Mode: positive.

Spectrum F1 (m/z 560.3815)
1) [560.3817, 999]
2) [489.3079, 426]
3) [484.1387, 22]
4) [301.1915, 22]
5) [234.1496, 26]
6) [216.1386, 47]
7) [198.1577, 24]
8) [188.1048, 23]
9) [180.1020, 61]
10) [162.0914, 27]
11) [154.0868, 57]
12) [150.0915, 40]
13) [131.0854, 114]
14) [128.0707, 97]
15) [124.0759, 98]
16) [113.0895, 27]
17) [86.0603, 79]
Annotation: Ranked ion formulas (unconfirmed): C29H54NO9+, score 0.10. Small ions: 154.0868 C8H12NO2+, 150.0915 C9H12NO+, 131.0854 C10H11+, 128.0707 C6H10NO2+, 124.0759 C7H10NO+, 86.0603 C4H8NO+. Elutes at 165 s.

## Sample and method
Organism listed for the study: Coral
Acquired on: Q Exactive
Dataset: Coral Organelles
Repository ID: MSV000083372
